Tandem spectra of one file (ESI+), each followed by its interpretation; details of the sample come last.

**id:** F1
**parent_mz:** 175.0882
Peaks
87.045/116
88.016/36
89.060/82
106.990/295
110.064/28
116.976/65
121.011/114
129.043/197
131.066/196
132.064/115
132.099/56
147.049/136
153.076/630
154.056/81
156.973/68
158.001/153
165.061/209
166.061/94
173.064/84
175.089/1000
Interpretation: Formula: undetermined. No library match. RT = 2.3 min

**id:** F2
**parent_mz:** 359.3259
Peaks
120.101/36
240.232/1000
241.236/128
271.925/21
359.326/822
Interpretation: [M]+ of C20H43N2O3; probably CCCCCCCCCCCC(=O)NCCC[N+](C)(C)CC(O)CO or a near isomer. Class: Fatty Acyls. Confidence 0.74. RT = 4.5 min.
Candidates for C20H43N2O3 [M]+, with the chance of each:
- CCCCCCCCCCCC(=O)NCCC[N+](C)(C)CC(O)CO, p=0.74
- not listed, p=0.26
Peak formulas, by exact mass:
- 359.326 precursor
- 240.232 C15H30NO+ (C5H13NO2 lost)

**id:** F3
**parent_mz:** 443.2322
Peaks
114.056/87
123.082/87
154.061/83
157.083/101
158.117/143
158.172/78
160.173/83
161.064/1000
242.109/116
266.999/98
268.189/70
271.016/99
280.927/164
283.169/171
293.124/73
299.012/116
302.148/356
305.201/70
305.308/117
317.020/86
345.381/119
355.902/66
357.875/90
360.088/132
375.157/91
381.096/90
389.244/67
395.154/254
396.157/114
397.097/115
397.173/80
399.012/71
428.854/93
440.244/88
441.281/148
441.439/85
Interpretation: Fragments with one fitting formula: 123.082 C8H11O+, 114.056 C5H8NO2+. Formula: undetermined. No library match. RT = 2.1 min

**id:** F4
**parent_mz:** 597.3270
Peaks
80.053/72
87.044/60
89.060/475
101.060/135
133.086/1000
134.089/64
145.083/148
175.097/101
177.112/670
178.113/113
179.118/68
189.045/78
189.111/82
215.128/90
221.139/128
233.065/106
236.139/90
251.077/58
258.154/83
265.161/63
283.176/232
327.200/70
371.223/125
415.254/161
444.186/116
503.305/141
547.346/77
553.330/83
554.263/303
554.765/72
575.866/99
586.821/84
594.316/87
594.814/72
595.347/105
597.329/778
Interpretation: Fragments with one fitting formula: 89.060 C4H9O2+, 87.044 C4H7O2+. Often a marker: 89.060 (polyethylene glycol unit); isomers are possible. Formula: undetermined. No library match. RT = 3.5 min

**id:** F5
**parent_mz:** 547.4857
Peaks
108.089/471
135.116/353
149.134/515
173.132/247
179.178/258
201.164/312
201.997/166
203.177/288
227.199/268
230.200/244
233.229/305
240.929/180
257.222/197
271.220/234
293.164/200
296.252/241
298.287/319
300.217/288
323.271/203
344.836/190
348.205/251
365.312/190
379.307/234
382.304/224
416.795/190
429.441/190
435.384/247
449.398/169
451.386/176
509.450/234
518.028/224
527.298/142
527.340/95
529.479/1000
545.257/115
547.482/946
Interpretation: Losses from the precursor: H2O to 529.479. Fragments with one fitting formula: 149.134 C11H17+. Formula: undetermined. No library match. RT = 8.4 min

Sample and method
Organism or sample type: Homo sapiens
MS platform: maXis
Material: facial skin swab
Method: C18 reverse phase, ESI positive, maXis
Extract: ethanol-water 1:1
Clinical group: healthy
Title: Shiseido skin samples
